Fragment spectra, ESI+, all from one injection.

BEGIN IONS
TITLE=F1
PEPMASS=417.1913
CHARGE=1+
81.070 5 C6H9+
105.070 7 C8H9+
131.049 18 C9H7O+
132.057 26 C9H8O+•
133.065 16 C9H9O+
160.052 15 C10H8O2+•
161.060 63 C10H9O2+
167.070 5 C9H11O3+
175.076 5 C11H11O2+
177.054 5 C10H9O3+
192.078 45 C11H12O3+•
193.084 6
207.029 16
294.135 38
301.214 35
317.208 53
319.224 100 C18H32NaO3+ (H2O4S lost)
320.227 5
335.218 8 C18H32NaO4+ (H2O3S lost)
367.081 63
368.088 14
387.107 20
END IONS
Ion formula probably C18H34NaO7S+. This ion alone may not settle the call. (p = 0.76). Retention 3.9 min.

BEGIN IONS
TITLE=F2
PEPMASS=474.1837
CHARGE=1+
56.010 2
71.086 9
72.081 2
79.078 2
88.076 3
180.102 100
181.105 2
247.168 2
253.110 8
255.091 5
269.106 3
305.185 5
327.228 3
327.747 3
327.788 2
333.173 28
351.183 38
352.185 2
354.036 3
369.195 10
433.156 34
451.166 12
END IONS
Small ions: 71.086 C5H11+. Formula candidates: C27H28N3O3S+ 0.15. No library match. Retention 3.9 min.

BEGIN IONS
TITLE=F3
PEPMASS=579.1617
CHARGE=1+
72.988 1
108.044 1
136.076 46 C8H10NO+
137.079 1
171.011 30 C7H7O3S+
177.796 1
227.272 1
236.106 4 C16H14NO+
261.990 1
272.038 12 C14H10NO3S+
284.143 7 C21H18N+
288.069 25 C15H14NO3S+
289.073 2
306.079 22 C15H16NO4S+
313.168 2
327.185 8 C23H23N2+
328.193 8 C23H24N2+•
393.128 13 C22H21N2O3S+ (C8H10O3S lost)
409.158 2 C23H25N2O3S+ (C7H6O3S lost)
458.072 9 C22H20NO6S2+ (C8H11N lost)
579.162 100 precursor
END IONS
Ion formula C30H31N2O6S2+; adduct and structure open. Likely class: Benzene and substituted derivatives. (p = 0.93). Retention 3.9 min.
Chance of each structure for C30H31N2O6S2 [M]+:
- 30% CCNc1ccc(C(=C2C=CC(=[N+](CC)Cc3cccc(S(=O)(=O)O)c3)C=C2)c2ccccc2S(=O)(=O)O)cc1
- 70% other

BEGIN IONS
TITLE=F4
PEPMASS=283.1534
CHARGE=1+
55.055 3
73.065 3
107.049 13 C7H7O+ (C8H16O4 lost)
139.039 6 C7H7O3+ (C8H16O2 lost)
149.096 5 C10H13O+ (C5H10O4 lost)
151.039 87 C8H7O3+ (C7H16O2 lost)
152.042 4
161.096 10 C11H13O+ (C4H10O4 lost)
163.039 4
165.055 6 C9H9O3+ (C6H14O2 lost)
175.075 9
177.054 2
181.050 5 C9H9O4+ (C6H14O lost)
193.086 73 C11H13O3+ (C4H10O2 lost)
194.089 5
203.143 5 C14H19O+ (CH4O4 lost)
205.086 100 C12H13O3+ (C3H10O2 lost)
206.089 6
219.102 7 C13H15O3+ (C2H8O2 lost)
229.122 2
247.133 50 C15H19O3+ (2 H2O lost)
248.136 5
END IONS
Likely formula C15H22O5 ([M+H]+, ion C15H23O5+). (p = 0.88). Retention 3.9 min.

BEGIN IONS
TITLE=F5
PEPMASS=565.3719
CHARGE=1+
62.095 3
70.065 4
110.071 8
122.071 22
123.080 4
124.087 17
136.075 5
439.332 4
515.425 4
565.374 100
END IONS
Small ions: 124.087 C6H10N3+, 123.080 C8H11O+, 122.071 C6H8N3+, 110.071 C5H8N3+, 70.065 C4H8N+. No confident formula. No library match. Retention 3.9 min.

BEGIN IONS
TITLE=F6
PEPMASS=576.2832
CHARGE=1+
60.045 8 C2H6NO+
81.070 8 C6H9+
88.039 6 C3H6NO2+
93.070 4 C7H9+
95.085 6 C7H11+
106.050 80 C3H8NO3+
107.085 4
133.101 5 C10H13+
188.092 8 C8H14NO4+
199.148 5 C15H19+
209.133 26 C16H17+
211.148 6 C16H19+
213.164 5 C16H21+
227.143 21 C16H19O+
319.243 32 C24H31+
337.252 74 C24H33O+
338.257 4
355.265 4
442.295 100
443.072 4
443.297 18
460.306 22
END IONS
Likely formula C27H45NO10S ([M+H]+, ion C27H46NO10S+). (p = 0.98). Retention 4.0 min.
Chance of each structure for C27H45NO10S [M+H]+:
- 7% CC(CCC(=O)NC(CO)C(=O)O)C1CCC2C3C(O)CC4CC(OS(=O)(=O)O)CCC4(C)C3CC(O)C12C (in silico)
- 3% CC(CCC(=O)NC(CO)C(=O)O)C1CCC2C3C(OS(=O)(=O)O)CC4CC(O)CCC4(C)C3CC(O)C12C (in silico)
- 90% other

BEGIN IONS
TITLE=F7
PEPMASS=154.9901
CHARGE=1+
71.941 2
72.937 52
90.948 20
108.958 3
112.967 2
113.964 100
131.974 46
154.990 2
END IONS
Reads as inorganic or metal-containing ion. (p = 0.80). Retention 4.0 min.

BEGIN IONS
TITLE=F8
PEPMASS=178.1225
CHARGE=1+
58.066 19 C3H8N+ (C8H8O lost)
59.073 1
88.021 6
91.054 13 C7H7+ (C4H9NO lost)
117.033 6
119.049 46 C8H7O+ (C3H9N lost)
119.086 1
120.053 1
126.972 1
128.950 4
131.974 1
133.101 2
141.959 1
145.028 19
146.032 4
146.962 4
149.060 2
155.975 7
178.123 100 precursor
END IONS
Likely formula C11H16NO ([M]+, ion C11H16NO+). A better scan would help confirm this. (p = 0.77). Retention 4.0 min.
Chance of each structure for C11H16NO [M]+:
- 23% (3-formylphenyl)methyl-trimethylazanium, C[N+](C)(C)Cc1cccc(C=O)c1
- 13% trimethyl(phenacyl)azanium, C[N+](C)(C)CC(=O)c1ccccc1
- 8% (2-formylphenyl)methyl-trimethylazanium, C[N+](C)(C)Cc1ccccc1C=O
- 3% (4-formylphenyl)methyl-trimethylazanium, C[N+](C)(C)Cc1ccc(C=O)cc1
- 53% other

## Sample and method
Organism or sample type: Mus musculus
Instrument: Q Exactive
Preparation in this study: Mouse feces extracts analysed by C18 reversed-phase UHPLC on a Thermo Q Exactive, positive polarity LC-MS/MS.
Genotype: Fpr1 knockout
Material: feces
Medium: high-fat diet
Dataset: SEED - Fpr1
Accession: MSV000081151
